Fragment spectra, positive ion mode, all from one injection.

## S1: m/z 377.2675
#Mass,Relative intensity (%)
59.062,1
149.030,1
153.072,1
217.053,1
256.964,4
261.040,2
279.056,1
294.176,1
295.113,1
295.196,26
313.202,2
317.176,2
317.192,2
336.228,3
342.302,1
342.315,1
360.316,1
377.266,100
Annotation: Tentative composition C21H38NaO4+. Another ion of the same compound would help confirm this. RT = 139 s

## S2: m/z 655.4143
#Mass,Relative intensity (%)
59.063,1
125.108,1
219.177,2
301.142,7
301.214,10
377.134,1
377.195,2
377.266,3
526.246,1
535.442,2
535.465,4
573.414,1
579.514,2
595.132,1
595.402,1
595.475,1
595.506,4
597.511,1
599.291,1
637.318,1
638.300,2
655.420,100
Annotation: Low-mass fragments fit 125.108 C7H13N2+. Formula: undetermined. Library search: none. RT = 137 s

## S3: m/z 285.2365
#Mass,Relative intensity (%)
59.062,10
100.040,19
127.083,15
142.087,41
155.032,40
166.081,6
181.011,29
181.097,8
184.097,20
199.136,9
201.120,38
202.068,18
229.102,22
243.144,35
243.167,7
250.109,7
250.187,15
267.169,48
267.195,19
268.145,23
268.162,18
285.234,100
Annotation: Formula: undetermined. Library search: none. RT = 138 s

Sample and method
Organism or sample type: Homo sapiens
Treatment: BSA-oleate
Material: HuH-7_Lok liver cell line cells
Strain: HuH-7_Lok
Dose: 200 µM oleate for 24 h
Genotype: PNPLA3 I148M variant overexpression
Medium: delipidated serum DMEM
Study: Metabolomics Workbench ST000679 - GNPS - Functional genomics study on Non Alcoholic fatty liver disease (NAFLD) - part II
